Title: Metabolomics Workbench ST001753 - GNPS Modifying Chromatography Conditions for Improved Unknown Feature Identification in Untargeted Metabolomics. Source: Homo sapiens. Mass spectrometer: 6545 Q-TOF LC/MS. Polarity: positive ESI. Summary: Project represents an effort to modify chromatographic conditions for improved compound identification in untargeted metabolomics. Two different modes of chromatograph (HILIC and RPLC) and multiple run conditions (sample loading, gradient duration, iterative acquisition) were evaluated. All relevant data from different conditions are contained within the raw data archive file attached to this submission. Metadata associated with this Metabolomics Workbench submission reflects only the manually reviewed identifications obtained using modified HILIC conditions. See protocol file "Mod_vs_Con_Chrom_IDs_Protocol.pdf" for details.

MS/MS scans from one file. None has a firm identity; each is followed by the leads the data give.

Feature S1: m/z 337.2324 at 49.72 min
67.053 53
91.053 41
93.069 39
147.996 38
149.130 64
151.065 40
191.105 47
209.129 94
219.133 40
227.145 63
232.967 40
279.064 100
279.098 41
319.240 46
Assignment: Fragments with one fitting formula: 93.069 C7H9+, 67.053 C5H7+.

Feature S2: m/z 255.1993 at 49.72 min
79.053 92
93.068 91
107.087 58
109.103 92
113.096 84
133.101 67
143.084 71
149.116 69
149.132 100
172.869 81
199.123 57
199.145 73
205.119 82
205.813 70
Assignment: No annotation.

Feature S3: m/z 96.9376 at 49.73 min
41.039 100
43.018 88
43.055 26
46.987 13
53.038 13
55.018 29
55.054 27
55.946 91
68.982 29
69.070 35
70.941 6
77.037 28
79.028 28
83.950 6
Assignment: Unknown.

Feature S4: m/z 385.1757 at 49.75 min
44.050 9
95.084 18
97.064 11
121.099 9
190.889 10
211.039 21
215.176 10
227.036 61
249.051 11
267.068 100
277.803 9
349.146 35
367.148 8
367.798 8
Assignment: No confident match or formula.

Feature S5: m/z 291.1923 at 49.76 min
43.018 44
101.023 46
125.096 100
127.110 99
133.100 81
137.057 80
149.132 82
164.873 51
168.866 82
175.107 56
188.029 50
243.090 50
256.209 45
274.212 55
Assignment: Fragments with one fitting formula: 149.132 C11H17+, 125.096 C8H13O+, 101.023 C4H5O3+.

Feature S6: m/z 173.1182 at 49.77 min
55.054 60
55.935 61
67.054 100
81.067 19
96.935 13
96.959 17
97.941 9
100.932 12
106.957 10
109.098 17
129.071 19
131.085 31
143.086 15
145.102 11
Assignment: Fragments with one fitting formula: 131.085 C10H11+, 67.054 C5H7+, 55.054 C4H7+.

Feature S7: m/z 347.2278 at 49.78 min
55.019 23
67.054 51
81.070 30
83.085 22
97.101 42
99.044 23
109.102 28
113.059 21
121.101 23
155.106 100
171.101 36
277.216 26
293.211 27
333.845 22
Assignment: Fragments with one fitting formula: 97.101 C7H13+, 81.070 C6H9+, 67.054 C5H7+. Candidate ion formulas, none certain: C15H31N4O5+ (69% of fragment height).

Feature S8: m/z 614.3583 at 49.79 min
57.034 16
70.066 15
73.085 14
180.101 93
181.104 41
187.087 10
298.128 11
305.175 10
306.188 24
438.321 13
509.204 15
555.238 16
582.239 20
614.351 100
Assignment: Fragments with one fitting formula: 57.034 C3H5O+.

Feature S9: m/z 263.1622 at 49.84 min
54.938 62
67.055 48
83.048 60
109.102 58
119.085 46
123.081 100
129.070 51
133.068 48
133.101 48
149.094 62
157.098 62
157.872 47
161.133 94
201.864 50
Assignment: Fragments with one fitting formula: 123.081 C8H11O+, 119.085 C9H11+.

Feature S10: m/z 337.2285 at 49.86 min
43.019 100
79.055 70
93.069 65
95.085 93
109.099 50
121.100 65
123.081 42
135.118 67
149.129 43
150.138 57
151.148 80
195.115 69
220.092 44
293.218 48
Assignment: Fragments with one fitting formula: 151.148 C11H19+, 95.085 C7H11+, 79.055 C6H7+.

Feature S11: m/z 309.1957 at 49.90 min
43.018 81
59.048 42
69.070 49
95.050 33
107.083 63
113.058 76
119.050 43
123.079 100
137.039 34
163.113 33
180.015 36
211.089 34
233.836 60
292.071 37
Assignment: Fragments with one fitting formula: 95.050 C6H7O+, 69.070 C5H9+, 43.018 C2H3O+.

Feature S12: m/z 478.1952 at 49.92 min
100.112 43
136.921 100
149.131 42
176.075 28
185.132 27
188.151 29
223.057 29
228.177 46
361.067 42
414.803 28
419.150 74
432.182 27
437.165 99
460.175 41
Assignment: Fragment formulas: 419.150 C25H23O6+, 100.112 C6H14N+. Best ion formula, uncertain: C26H28N3O6+.

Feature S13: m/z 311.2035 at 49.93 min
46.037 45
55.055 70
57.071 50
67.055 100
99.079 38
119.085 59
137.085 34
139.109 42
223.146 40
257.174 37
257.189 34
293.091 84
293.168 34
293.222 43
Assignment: Fragments with one fitting formula: 119.085 C9H11+, 67.055 C5H7+, 55.055 C4H7+.

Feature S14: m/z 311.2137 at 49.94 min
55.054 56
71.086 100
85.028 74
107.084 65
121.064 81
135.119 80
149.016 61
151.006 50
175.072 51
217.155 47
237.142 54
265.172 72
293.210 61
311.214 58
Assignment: Precursor loses C2H6O to 265.172. Fragments with one fitting formula: 85.028 C4H5O2+, 55.054 C4H7+.

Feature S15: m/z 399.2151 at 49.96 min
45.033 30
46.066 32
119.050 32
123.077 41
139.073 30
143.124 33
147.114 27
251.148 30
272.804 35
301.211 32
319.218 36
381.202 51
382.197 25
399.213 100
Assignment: Fragments with one fitting formula: 46.066 C2H8N+, 45.033 C2H5O+.

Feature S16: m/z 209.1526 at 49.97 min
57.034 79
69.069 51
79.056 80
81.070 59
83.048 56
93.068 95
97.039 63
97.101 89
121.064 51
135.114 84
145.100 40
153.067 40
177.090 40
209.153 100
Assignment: Composition C13H21O2+; not identified further.

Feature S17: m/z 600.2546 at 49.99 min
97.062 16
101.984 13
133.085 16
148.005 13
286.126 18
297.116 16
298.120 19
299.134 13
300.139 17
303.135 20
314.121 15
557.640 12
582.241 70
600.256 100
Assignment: No confident match or formula.

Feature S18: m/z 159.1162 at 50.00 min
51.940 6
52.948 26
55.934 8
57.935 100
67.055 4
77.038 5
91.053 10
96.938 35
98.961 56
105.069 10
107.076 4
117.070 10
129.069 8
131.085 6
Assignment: Precursor loses C3H6 to 117.070. Composition C12H15+; not identified further. This ion alone may not settle the call. Some main peaks are unassigned, so the spectrum may be mixed.

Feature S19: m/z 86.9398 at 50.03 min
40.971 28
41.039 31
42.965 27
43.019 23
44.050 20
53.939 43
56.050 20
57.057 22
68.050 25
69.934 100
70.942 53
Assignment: No annotation.

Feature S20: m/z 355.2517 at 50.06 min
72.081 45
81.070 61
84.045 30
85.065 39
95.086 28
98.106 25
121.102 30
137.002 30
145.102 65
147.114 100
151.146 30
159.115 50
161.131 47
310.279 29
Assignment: Fragments with one fitting formula: 145.102 C11H13+, 81.070 C6H9+, 72.081 C4H10N+.

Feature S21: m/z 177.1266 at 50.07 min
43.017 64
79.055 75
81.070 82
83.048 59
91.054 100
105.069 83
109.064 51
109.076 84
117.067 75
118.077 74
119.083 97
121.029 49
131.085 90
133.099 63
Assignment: Precursor loses C2H6O to 131.085, C5H8 to 109.064. Composition C12H17O+; not identified further.

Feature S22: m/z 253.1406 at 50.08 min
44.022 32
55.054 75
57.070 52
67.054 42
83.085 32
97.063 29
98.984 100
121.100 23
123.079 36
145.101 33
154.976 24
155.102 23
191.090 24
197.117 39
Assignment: Precursor loses C5H8O4 to 121.100. Best ion formula, uncertain: C12H22NaO4+. (p = 0.57)

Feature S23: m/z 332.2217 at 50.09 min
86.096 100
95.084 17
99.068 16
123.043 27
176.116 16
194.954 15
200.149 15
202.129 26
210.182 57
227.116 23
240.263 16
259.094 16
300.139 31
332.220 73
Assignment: Best ion formula, uncertain: C20H30NO3+. Some main peaks are unassigned, so the spectrum may be mixed.

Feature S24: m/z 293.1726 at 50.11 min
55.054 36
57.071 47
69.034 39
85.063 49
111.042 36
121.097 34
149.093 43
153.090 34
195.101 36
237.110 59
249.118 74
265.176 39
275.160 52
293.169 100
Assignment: Precursor loses C4H8 to 237.110. Fragments with one fitting formula: 69.034 C4H5O+, 57.071 C4H9+, 55.054 C4H7+.

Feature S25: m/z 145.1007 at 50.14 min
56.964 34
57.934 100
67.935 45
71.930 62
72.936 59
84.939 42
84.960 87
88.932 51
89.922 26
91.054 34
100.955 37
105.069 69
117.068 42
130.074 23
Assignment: Best ion formula, uncertain: C11H13+. The call may need more than this one scan. Some main peaks are unassigned, so the spectrum may be mixed.

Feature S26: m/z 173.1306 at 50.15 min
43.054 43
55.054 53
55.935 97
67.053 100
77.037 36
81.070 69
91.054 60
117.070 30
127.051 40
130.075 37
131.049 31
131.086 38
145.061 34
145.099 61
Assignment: Precursor loses C2H4 to 145.099. Fragments with one fitting formula: 91.054 C7H7+, 81.070 C6H9+, 55.054 C4H7+.

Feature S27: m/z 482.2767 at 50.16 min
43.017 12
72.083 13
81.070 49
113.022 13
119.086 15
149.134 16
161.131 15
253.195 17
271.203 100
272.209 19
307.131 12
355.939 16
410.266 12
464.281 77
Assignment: Fragments with one fitting formula: 161.131 C12H17+, 119.086 C9H11+, 81.070 C6H9+.

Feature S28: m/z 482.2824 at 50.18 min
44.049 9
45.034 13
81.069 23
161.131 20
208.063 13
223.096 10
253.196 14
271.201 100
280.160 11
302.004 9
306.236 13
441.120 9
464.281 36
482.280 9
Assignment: Fragments with one fitting formula: 81.069 C6H9+, 45.034 C2H5O+, 44.049 C2H6N+.

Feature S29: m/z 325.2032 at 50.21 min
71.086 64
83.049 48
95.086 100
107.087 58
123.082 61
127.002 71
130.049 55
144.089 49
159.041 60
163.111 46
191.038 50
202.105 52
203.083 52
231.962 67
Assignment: Fragments with one fitting formula: 83.049 C5H7O+, 71.086 C5H11+.
